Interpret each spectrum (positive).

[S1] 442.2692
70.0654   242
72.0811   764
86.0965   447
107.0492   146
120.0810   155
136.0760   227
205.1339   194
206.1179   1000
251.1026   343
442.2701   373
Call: Likely formula C25H35N3O4 ([M+H]+, ion C25H36N3O4+). Class: Phenols. Confidence 0.82. RT = 158 s.
Peak formulas, by exact mass: 70.0654 C4H8N+ | 72.0811 C4H10N+ | 86.0965 C5H12N+ | 107.0492 C7H7O+ | 120.0810 C8H10N+ | 136.0760 C8H10NO+ | 205.1339 C12H17N2O+ | 206.1179 C12H16NO2+ | 251.1026 C12H15N2O4+ | 442.2701 precursor
Ranked candidates for C25H35N3O4 [M+H]+: NCCCCN(CCCNC(=O)CCc1ccc(O)cc1)C(=O)CCc1ccc(O)cc1 (in silico): 0.09 | O=C(CCc1ccc(O)cc1)NCCCCNCCCNC(=O)CCc1ccc(O)cc1 (in silico): 0.05 | not listed: 0.86

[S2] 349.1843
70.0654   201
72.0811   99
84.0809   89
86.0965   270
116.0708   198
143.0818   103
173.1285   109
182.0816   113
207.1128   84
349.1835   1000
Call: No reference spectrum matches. No formula scored well. Small ions: 143.0818 C6H11N2O2+, 116.0708 C5H10NO2+, 86.0965 C5H12N+, 84.0809 C5H10N+, 72.0811 C4H10N+, 70.0654 C4H8N+. Often a marker: 86.0965 (leucine or isoleucine immonium), 84.0809 (lysine or pipecolate immonium), 70.0654 (proline immonium); isomers are possible. RT = 135 s

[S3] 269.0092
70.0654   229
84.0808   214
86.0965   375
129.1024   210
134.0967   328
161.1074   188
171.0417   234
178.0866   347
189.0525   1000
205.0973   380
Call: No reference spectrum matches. No formula scored well. Precursor loses SO3 to 189.0525. RT = 128 s

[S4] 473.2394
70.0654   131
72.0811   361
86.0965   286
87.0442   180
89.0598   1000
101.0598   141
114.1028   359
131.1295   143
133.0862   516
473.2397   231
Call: Likely formula C24H32N4O6 ([M+H]+, ion C24H33N4O6+). This scan alone may not settle the call. Confidence 0.87. RT = 172 s.
Peak formulas, by exact mass: 70.0654 C4H8N+ | 72.0811 C4H10N+ | 86.0965 C5H12N+ | 87.0442 C4H7O2+ | 101.0598 C5H9O2+ | 114.1028 C5H12N3+ | 131.1295 C5H15N4+ | 473.2397 precursor

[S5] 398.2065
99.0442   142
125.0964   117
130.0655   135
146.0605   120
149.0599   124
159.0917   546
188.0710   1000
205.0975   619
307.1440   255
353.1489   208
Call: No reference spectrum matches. No formula scored well. Precursor loses C2H7N to 353.1489, C3H9NO2 to 307.1440. Small ions: 159.0917 C10H11N2+, 130.0655 C9H8N+, 125.0964 C8H13O+, 99.0442 C5H7O2+. Often a marker: 159.0917 (tryptophan immonium); isomers are possible. RT = 215 s

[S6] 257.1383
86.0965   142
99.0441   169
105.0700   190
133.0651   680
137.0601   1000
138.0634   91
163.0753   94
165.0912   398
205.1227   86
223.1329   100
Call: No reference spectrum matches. No formula scored well. Small ions: 105.0700 C8H9+, 86.0965 C5H12N+. RT = 143 s

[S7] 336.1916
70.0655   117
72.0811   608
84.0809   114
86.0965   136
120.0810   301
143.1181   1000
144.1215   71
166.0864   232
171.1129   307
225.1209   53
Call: Tentatively Ala-Val-Phe, CC(N)C(=O)NC(C(=O)NC(Cc1ccccc1)C(=O)O)C(C)C or a related isomer (C17H25N3O4, [M+H]+). Confidence 0.53. RT = 149 s.
Peak formulas, by exact mass: 70.0655 C4H8N+ | 72.0811 C4H10N+ | 84.0809 C5H10N+ | 86.0965 C5H12N+ | 120.0810 C8H10N+ | 143.1181 C7H15N2O+ | 166.0864 C9H12NO2+ | 171.1129 C8H15N2O2+
Ranked candidates for C17H25N3O4 [M+H]+: Ala-Val-Phe, CC(N)C(=O)NC(C(=O)NC(Cc1ccccc1)C(=O)O)C(C)C: 0.25 | Val-Ala-Phe, CC(NC(=O)C(N)C(C)C)C(=O)NC(Cc1ccccc1)C(=O)O: 0.07 | not listed: 0.68

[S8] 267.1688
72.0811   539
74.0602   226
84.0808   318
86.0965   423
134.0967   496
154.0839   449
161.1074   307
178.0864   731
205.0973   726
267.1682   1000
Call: Ion formula C12H24N2NaO3+; adduct and structure open. Confidence 0.91. RT = 123 s.
Peak formulas, by exact mass: 72.0811 C4H10N+ | 74.0602 C3H8NO+ | 84.0808 C5H10N+ | 86.0965 C5H12N+ | 134.0967 C9H12N+ | 154.0839 C6H13NNaO2+ | 161.1074 C10H13N2+ | 267.1682 precursor
Ranked candidates for C12H24N2O3 [M+Na]+: Leucylleucine, CC(C)CC(N)C(=O)NC(CC(C)C)C(=O)O: 0.09 | H-Ile-Leu-OH, CCC(C)C(N)C(=O)NC(CC(C)C)C(=O)O: 0.06 | Isoleucylisoleucine, CCC(C)C(N)C(=O)NC(C(=O)O)C(C)CC: 0.05 | not listed: 0.80

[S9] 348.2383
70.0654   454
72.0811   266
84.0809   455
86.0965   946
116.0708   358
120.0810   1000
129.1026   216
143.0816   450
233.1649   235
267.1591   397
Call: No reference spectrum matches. Formula candidates: C17H34NO6+ 0.39. Small ions: 143.0816 C6H11N2O2+, 129.1026 C6H13N2O+, 120.0810 C8H10N+, 116.0708 C5H10NO2+, 86.0965 C5H12N+, 84.0809 C5H10N+, 72.0811 C4H10N+, 70.0654 C4H8N+. Often a marker: 120.0810 (phenylalanine immonium), 86.0965 (leucine or isoleucine immonium), 84.0809 (lysine or pipecolate immonium); isomers are possible. RT = 141 s

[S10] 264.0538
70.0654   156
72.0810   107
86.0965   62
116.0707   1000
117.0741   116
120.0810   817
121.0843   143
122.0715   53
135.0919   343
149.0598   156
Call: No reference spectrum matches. No formula scored well. Small ions: 120.0810 C8H10N+, 116.0707 C5H10NO2+, 86.0965 C5H12N+, 72.0810 C4H10N+, 70.0654 C4H8N+. Often a marker: 120.0810 (phenylalanine immonium), 70.0654 (proline immonium); isomers are possible. RT = 127 s

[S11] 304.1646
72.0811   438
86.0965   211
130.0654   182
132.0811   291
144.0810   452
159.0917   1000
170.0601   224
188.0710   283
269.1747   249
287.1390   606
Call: Likely Val-trp, CC(C)C(N)C(=O)NC(Cc1c[nH]c2ccccc12)C(=O)O or a close isomer (C16H21N3O3, [M+H]+). Confidence 0.71. RT = 140 s.
Peak formulas, by exact mass: 72.0811 C4H10N+ | 86.0965 C5H12N+ | 130.0654 C9H8N+ | 132.0811 C9H10N+ | 144.0810 C10H10N+ | 159.0917 C10H11N2+ | 170.0601 C11H8NO+ | 188.0710 C11H10NO2+ | 287.1390 C16H19N2O3+ loss of NH3
Ranked candidates for C16H21N3O3 [M+H]+: Val-trp, CC(C)C(N)C(=O)NC(Cc1c[nH]c2ccccc12)C(=O)O: 0.71 | tryptophylvaline, CC(C)C(NC(=O)C(N)Cc1c[nH]c2ccccc12)C(=O)O: 0.04 | 2-(2-aminopentanoylamino)-3-(1H-indol-3-yl)propanoic acid, CCCC(N)C(=O)NC(Cc1c[nH]c2ccccc12)C(=O)O: 0.03 | not listed: 0.22

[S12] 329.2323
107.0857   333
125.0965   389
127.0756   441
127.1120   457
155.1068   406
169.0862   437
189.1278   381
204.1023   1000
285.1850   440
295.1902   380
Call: Likely formula C18H32O5 ([M+H]+, ion C18H33O5+). Confidence 0.75. RT = 209 s.
Peak formulas, by exact mass: 107.0857 C8H11+ | 125.0965 C8H13O+ | 127.0756 C7H11O2+ | 127.1120 C8H15O+ | 155.1068 C9H15O2+ | 169.0862 C9H13O3+ | 295.1902 C17H27O4+ loss of CH6O

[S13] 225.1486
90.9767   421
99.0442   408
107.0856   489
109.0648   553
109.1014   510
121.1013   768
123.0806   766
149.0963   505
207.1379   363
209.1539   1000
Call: Likely formula C13H20O3 ([M+H]+, ion C13H21O3+). Confidence 0.80. RT = 223 s.
Peak formulas, by exact mass: 99.0442 C5H7O2+ | 107.0856 C8H11+ | 109.0648 C7H9O+ | 109.1014 C8H13+ | 121.1013 C9H13+ | 123.0806 C8H11O+ | 149.0963 C10H13O+ loss of C3H8O2 | 207.1379 C13H19O2+ loss of H2O

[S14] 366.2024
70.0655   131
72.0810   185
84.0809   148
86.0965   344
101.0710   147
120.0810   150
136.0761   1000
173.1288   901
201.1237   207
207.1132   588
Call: Tentatively Thr-Val-Phe, CC(C)C(NC(=O)C(N)C(C)O)C(=O)NC(Cc1ccccc1)C(=O)O or a related isomer (C18H27N3O5, [M+H]+). Confidence 0.58. RT = 144 s.
Peak formulas, by exact mass: 70.0655 C4H8N+ | 72.0810 C4H10N+ | 84.0809 C5H10N+ | 86.0965 C5H12N+ | 101.0710 C4H9N2O+ | 120.0810 C8H10N+ | 136.0761 C8H10NO+ | 173.1288 C8H17N2O2+ | 201.1237 C9H17N2O3+ | 207.1132 C11H15N2O2+
Ranked candidates for C18H27N3O5 [M+H]+: Thr-Val-Phe, CC(C)C(NC(=O)C(N)C(C)O)C(=O)NC(Cc1ccccc1)C(=O)O: 0.58 | Val-Thr-Phe, CC(C)C(N)C(=O)NC(C(=O)NC(Cc1ccccc1)C(=O)O)C(C)O: 0.03 | not listed: 0.39

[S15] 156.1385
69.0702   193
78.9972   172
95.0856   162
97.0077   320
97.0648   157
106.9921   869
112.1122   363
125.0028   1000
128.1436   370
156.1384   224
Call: Ion formula C9H18NO+; adduct and structure open. Some main peaks are unassigned, so the spectrum may be mixed. RT = 123 s

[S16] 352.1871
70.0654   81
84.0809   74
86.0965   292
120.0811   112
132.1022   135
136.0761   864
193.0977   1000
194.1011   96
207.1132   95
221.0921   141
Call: Tentatively Gly-Tyr-Ile, CCC(C)C(NC(=O)C(Cc1ccc(O)cc1)NC(=O)CN)C(=O)O or a related isomer (C17H25N3O5, [M+H]+). Confidence 0.51. RT = 144 s.
Peak formulas, by exact mass: 70.0654 C4H8N+ | 84.0809 C5H10N+ | 86.0965 C5H12N+ | 120.0811 C8H10N+ | 132.1022 C6H14NO2+ | 136.0761 C8H10NO+ | 193.0977 C10H13N2O2+ | 207.1132 C11H15N2O2+ | 221.0921 C11H13N2O3+
Ranked candidates for C17H25N3O5 [M+H]+: Gly-Tyr-Leu, CC(C)CC(NC(=O)C(Cc1ccc(O)cc1)NC(=O)CN)C(=O)O: 0.23 | Gly-Tyr-Ile, CCC(C)C(NC(=O)C(Cc1ccc(O)cc1)NC(=O)CN)C(=O)O: 0.17 | not listed: 0.60

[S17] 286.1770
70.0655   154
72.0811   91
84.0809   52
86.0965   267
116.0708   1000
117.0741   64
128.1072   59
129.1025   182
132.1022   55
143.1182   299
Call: Tentatively Gly-Ile-Pro, CCC(C)C(NC(=O)CN)C(=O)N1CCCC1C(=O)O or a related isomer (C13H23N3O4, [M+H]+). Confidence 0.50. RT = 124 s.
Peak formulas, by exact mass: 70.0655 C4H8N+ | 72.0811 C4H10N+ | 84.0809 C5H10N+ | 86.0965 C5H12N+ | 116.0708 C5H10NO2+ | 128.1072 C7H14NO+ | 129.1025 C6H13N2O+ | 132.1022 C6H14NO2+ | 143.1182 C7H15N2O+
Ranked candidates for C13H23N3O4 [M+H]+: Gly-Ile-Pro, CCC(C)C(NC(=O)CN)C(=O)N1CCCC1C(=O)O: 0.50 | Gly-Leu-Pro, CC(C)CC(NC(=O)CN)C(=O)N1CCCC1C(=O)O: 0.07 | not listed: 0.43

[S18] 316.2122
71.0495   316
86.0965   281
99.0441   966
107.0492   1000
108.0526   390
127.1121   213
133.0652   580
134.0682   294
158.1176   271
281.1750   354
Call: Best ion formula, uncertain: C16H30NO5+. Confidence 0.86. RT = 212 s.
Peak formulas, by exact mass: 71.0495 C4H7O+ | 86.0965 C5H12N+ | 99.0441 C5H7O2+ | 107.0492 C7H7O+ | 127.1121 C8H15O+ | 133.0652 C9H9O+ | 158.1176 C8H16NO2+ | 281.1750 C16H25O4+ loss of H2O + NH3
Ranked candidates for C16H26O5 [M+NH4]+: Artemether, COC1OC2OC3(C)CCC4C(C)CCC(C1C)C24OO3: 0.26 | COC1OC(OC(C)=O)C23OCCC2C(C)CCC3C1C: 0.07 | not listed: 0.67

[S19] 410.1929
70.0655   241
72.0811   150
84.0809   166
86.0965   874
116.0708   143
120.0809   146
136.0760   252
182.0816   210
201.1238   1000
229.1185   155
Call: Tentatively Asp-Ile-Tyr, CCC(C)C(NC(=O)C(N)CC(=O)O)C(=O)NC(Cc1ccc(O)cc1)C(=O)O or a related isomer (C19H27N3O7, [M+H]+). Confidence 0.52. RT = 131 s.
Peak formulas, by exact mass: 70.0655 C4H8N+ | 72.0811 C4H10N+ | 84.0809 C5H10N+ | 86.0965 C5H12N+ | 116.0708 C5H10NO2+ | 120.0809 C8H10N+ | 136.0760 C8H10NO+ | 182.0816 C9H12NO3+ | 201.1238 C9H17N2O3+ | 229.1185 C10H17N2O4+
Ranked candidates for C19H27N3O7 [M+H]+: Asp-Ile-Tyr, CCC(C)C(NC(=O)C(N)CC(=O)O)C(=O)NC(Cc1ccc(O)cc1)C(=O)O: 0.32 | Asp-Leu-Tyr, CC(C)CC(NC(=O)C(N)CC(=O)O)C(=O)NC(Cc1ccc(O)cc1)C(=O)O: 0.08 | not listed: 0.60

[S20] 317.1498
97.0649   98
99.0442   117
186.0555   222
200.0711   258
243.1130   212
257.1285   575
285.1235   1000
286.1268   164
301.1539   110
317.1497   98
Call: Likely formula C17H20N2O4 ([M+H]+, ion C17H21N2O4+). Confidence 0.71. RT = 222 s.
Peak formulas, by exact mass: 97.0649 C6H9O+ | 99.0442 C5H7O2+ | 186.0555 C11H8NO2+ | 200.0711 C12H10NO2+ | 243.1130 C14H15N2O2+ loss of C3H6O2 | 257.1285 C15H17N2O2+ loss of C2H4O2 | 285.1235 C16H17N2O3+ loss of CH4O | 317.1497 precursor

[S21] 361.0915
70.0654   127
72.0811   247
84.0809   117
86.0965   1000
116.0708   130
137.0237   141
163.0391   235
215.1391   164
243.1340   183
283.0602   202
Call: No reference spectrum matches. No formula scored well. Small ions: 116.0708 C5H10NO2+, 86.0965 C5H12N+, 84.0809 C5H10N+, 72.0811 C4H10N+, 70.0654 C4H8N+. Often a marker: 86.0965 (leucine or isoleucine immonium); isomers are possible. RT = 136 s

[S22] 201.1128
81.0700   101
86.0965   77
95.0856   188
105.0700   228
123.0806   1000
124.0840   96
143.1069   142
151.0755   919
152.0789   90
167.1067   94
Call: Likely formula C10H16O4 ([M+H]+, ion C10H17O4+). Confidence 0.90. RT = 157 s.
Peak formulas, by exact mass: 81.0700 C6H9+ | 95.0856 C7H11+ | 105.0700 C8H9+ loss of C2H8O4 | 123.0806 C8H11O+ loss of C2H6O3 | 143.1069 C8H15O2+ loss of C2H2O2 | 151.0755 C9H11O2+ loss of CH6O2
Ranked candidates for C10H16O4 [M+H]+: COC(=O)C1C(CC=O)CC(O)C1C: 0.13 | COC(=O)C1CC2CCC1C(O)C2O: 0.05 | 2-(4-methoxycarbonylcyclohexyl)acetic acid, COC(=O)C1CCC(CC(=O)O)CC1: 0.04 | methyl 5-(5-oxooxolan-2-yl)pentanoate, COC(=O)CCCCC1CCC(=O)O1: 0.03 | not listed: 0.75

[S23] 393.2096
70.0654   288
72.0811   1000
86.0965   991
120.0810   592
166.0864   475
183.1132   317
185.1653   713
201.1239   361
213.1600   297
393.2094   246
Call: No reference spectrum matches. No formula scored well. Small ions: 120.0810 C8H10N+, 86.0965 C5H12N+, 72.0811 C4H10N+, 70.0654 C4H8N+. Often a marker: 120.0810 (phenylalanine immonium), 86.0965 (leucine or isoleucine immonium), 70.0654 (proline immonium); isomers are possible. RT = 144 s

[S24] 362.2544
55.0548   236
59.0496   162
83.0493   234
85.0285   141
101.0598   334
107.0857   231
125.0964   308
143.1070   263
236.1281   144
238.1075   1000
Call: Likely formula C18H32O6 ([M+NH4]+, ion C18H36NO6+). Confidence 0.95. RT = 211 s.
Peak formulas, by exact mass: 55.0548 C4H7+ | 59.0496 C3H7O+ | 83.0493 C5H7O+ | 85.0285 C4H5O2+ | 101.0598 C5H9O2+ | 107.0857 C8H11+ | 125.0964 C8H13O+ | 143.1070 C8H15O2+
Ranked candidates for C18H32O6 [M+NH4]+: delta14-10-PhytoF, CCC(O)C=CC1OC(C(O)CCCCCCCC(=O)O)CC1O: 0.08 | FA 18:2+4O, CCC(O)C1CC(O)C(C=CC(O)CCCCCCCC(=O)O)O1: 0.05 | delta10-13-PhytoF, CCC1OC(C(O)C=CC(O)CCCCCCCC(=O)O)CC1O: 0.05 | delta14-9-PhytoF, CCC(O)C=CC(O)C1CC(O)C(CCCCCCCC(=O)O)O1: 0.04 | not listed: 0.78

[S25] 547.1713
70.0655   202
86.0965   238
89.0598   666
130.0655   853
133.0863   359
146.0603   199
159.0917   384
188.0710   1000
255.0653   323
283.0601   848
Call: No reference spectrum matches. Formula candidates: C29H27N2O9+ 0.12. Small ions: 159.0917 C10H11N2+, 133.0863 C6H13O3+, 130.0655 C9H8N+, 89.0598 C4H9O2+, 86.0965 C5H12N+, 70.0655 C4H8N+. Often a marker: 159.0917 (tryptophan immonium), 133.0863 (polyethylene glycol unit), 130.0655 (indole methylene); isomers are possible. RT = 192 s

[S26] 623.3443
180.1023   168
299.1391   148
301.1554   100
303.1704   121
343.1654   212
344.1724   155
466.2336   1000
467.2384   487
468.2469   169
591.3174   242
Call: Best ion formula, uncertain: C34H47N4O7+. Confidence 0.66. RT = 198 s.
Peak formulas, by exact mass: 180.1023 C10H14NO2+ | 299.1391 C17H19N2O3+ | 301.1554 C17H21N2O3+ | 303.1704 C17H23N2O3+ | 343.1654 C19H23N2O4+ | 344.1724 C16H26NO7+ | 466.2336 C26H32N3O5+ | 591.3174 C33H43N4O6+ loss of CH4O

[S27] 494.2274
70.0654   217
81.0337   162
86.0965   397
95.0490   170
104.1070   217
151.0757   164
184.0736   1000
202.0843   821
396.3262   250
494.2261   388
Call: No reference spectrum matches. No formula scored well. Small ions: 104.1070 C5H14NO+, 86.0965 C5H12N+, 81.0337 C5H5O+, 70.0654 C4H8N+. Often a marker: 104.1070 (choline), 70.0654 (proline immonium); isomers are possible. RT = 206 s

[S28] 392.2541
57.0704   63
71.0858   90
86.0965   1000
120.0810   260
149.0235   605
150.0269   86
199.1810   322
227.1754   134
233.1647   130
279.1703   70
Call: Tentatively Leu-Leu-Phe, CC(C)CC(N)C(=O)NC(CC(C)C)C(=O)NC(Cc1ccccc1)C(=O)O or a related isomer (C21H33N3O4, [M+H]+). Confidence 0.52. RT = 183 s.
Peak formulas, by exact mass: 57.0704 C4H9+ | 71.0858 C5H11+ | 86.0965 C5H12N+ | 120.0810 C8H10N+ | 149.0235 C8H5O3+ | 199.1810 C11H23N2O+ | 227.1754 C12H23N2O2+ | 233.1647 C14H21N2O+ | 279.1703 C15H23N2O3+
Ranked candidates for C21H33N3O4 [M+H]+: Leu-Leu-Phe, CC(C)CC(N)C(=O)NC(CC(C)C)C(=O)NC(Cc1ccccc1)C(=O)O: 0.23 | Leu-Ile-Phe, CCC(C)C(NC(=O)C(N)CC(C)C)C(=O)NC(Cc1ccccc1)C(=O)O: 0.10 | Ile-Leu-Phe, CCC(C)C(N)C(=O)NC(CC(C)C)C(=O)NC(Cc1ccccc1)C(=O)O: 0.06 | Ile-Ile-Phe, CCC(C)C(N)C(=O)NC(C(=O)NC(Cc1ccccc1)C(=O)O)C(C)CC: 0.06 | not listed: 0.55

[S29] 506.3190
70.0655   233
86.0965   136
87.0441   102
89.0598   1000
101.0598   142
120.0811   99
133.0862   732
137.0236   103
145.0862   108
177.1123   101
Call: Best ion formula, uncertain: C21H48NO12+. Confidence 0.68. RT = 151 s.
Peak formulas, by exact mass: 87.0441 C4H7O2+ | 89.0598 C4H9O2+ | 101.0598 C5H9O2+ | 133.0862 C6H13O3+ | 137.0236 C7H5O3+ | 145.0862 C7H13O3+ | 177.1123 C8H17O4+

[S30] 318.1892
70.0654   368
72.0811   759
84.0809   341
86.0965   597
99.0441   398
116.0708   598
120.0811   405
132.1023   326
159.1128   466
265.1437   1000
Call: Best ion formula, uncertain: C15H28NO6+. This scan alone may not settle the call. Confidence 0.88. RT = 138 s.
Peak formulas, by exact mass: 99.0441 C5H7O2+ | 265.1437 C15H21O4+ loss of 2 H2O + NH3

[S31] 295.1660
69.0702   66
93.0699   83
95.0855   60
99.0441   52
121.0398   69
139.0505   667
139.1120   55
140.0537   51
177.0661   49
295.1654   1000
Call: Likely formula C15H22N2O4 ([M+H]+, ion C15H23N2O4+). Confidence 0.73. RT = 180 s.
Peak formulas, by exact mass: 69.0702 C5H9+ | 93.0699 C7H9+ | 95.0855 C7H11+ | 99.0441 C5H7O2+ | 121.0398 C6H5N2O+ | 139.0505 C6H7N2O2+ | 139.1120 C9H15O+ | 177.0661 C9H9N2O2+ | 295.1654 precursor

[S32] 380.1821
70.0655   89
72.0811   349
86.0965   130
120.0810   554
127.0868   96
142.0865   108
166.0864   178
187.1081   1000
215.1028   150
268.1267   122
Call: Tentatively Asp-Val-Phe, CC(C)C(NC(=O)C(N)CC(=O)O)C(=O)NC(Cc1ccccc1)C(=O)O or a related isomer (C18H25N3O6, [M+H]+). Confidence 0.65. RT = 152 s.
Peak formulas, by exact mass: 70.0655 C4H8N+ | 72.0811 C4H10N+ | 86.0965 C5H12N+ | 120.0810 C8H10N+ | 127.0868 C6H11N2O+ | 142.0865 C7H12NO2+ | 166.0864 C9H12NO2+ | 187.1081 C8H15N2O3+ | 215.1028 C9H15N2O4+
Ranked candidates for C18H25N3O6 [M+H]+: Asp-Val-Phe, CC(C)C(NC(=O)C(N)CC(=O)O)C(=O)NC(Cc1ccccc1)C(=O)O: 0.65 | not listed: 0.35

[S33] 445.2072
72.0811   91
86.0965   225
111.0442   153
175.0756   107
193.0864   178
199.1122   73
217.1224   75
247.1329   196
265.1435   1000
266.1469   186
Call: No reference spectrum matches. No formula scored well. Precursor loses C6H12O6 to 265.1435. Small ions: 111.0442 C6H7O2+, 86.0965 C5H12N+, 72.0811 C4H10N+. Often a marker: 86.0965 (leucine or isoleucine immonium); isomers are possible. RT = 150 s

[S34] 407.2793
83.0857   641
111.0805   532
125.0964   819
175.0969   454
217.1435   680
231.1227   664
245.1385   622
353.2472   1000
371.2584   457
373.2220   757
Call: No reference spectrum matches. No formula scored well. Precursor loses 2 H2O to 371.2584, 3 H2O to 353.2472. Small ions: 125.0964 C8H13O+, 83.0857 C6H11+. RT = 219 s
